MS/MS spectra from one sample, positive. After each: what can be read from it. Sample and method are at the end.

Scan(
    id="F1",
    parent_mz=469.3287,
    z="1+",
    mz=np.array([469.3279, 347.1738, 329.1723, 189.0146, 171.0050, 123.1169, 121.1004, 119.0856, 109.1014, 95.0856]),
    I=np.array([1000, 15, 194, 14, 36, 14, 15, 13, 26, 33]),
    annotation=["C28H46NaO4+ (precursor)", "", "C18H26NaO4+", "", "", "C9H15+", "C9H13+", "C9H11+", "C8H13+", "C7H11+"]
)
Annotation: Tentative composition C28H46NaO4+. Class: Benzene and substituted derivatives. (p = 0.86). It comes off at 69.1 min.

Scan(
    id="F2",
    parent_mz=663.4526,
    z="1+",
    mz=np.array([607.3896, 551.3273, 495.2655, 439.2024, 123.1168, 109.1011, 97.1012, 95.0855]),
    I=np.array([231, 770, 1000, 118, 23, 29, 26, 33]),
    annotation=["C38H56O4P+ (C4H8 lost)", "C34H48O4P+", "C30H40O4P+", "C26H32O4P+", "", "", "", ""]
)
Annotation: Likely Tris(2,4-di-tert-butylphenyl)phosphate, CC(C)(C)c1ccc(OP(=O)(Oc2ccc(C(C)(C)C)cc2C(C)(C)C)Oc2ccc(C(C)(C)C)cc2C(C)(C)C)c(C(C)(C)C)c1 (C42H63O4P, [M+H]+). Class: Organic phosphoric acids and derivatives. (p = 0.80). It comes off at 69.1 min.
Ranked candidates for C42H63O4P [M+H]+: Tris(2,4-di-tert-butylphenyl)phosphate, CC(C)(C)c1ccc(OP(=O)(Oc2ccc(C(C)(C)C)cc2C(C)(C)C)Oc2ccc(C(C)(C)C)cc2C(C)(C)C)c(C(C)(C)C)c1, p=0.80; tris(3,5-ditert-butylphenyl) phosphate, CC(C)(C)c1cc(OP(=O)(Oc2cc(C(C)(C)C)cc(C(C)(C)C)c2)Oc2cc(C(C)(C)C)cc(C(C)(C)C)c2)cc(C(C)(C)C)c1, p=0.04; none of these, p=0.16

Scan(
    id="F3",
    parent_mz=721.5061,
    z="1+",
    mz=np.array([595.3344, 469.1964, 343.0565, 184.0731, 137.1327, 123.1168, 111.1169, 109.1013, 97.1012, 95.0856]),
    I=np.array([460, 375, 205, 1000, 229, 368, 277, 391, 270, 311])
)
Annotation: Small ions: 137.1327 C10H17+, 123.1168 C9H15+, 111.1169 C8H15+, 109.1013 C8H13+, 97.1012 C7H13+, 95.0856 C7H11+. It comes off at 69.4 min.

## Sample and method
Source: Mus musculus; MERS coronavirus
MS platform: LTQ Orbitrap Velos
This injection: dose: 5x10^4 pfu; time: day 7; material: lung; treatment: icMERS-CoV MA1 infection, 5x10^4 pfu; strain: C57BL/6J-hDPP4; method: lipidomics LC-MS/MS positive mode, LTQ Orbitrap Velos, HSS T3
Data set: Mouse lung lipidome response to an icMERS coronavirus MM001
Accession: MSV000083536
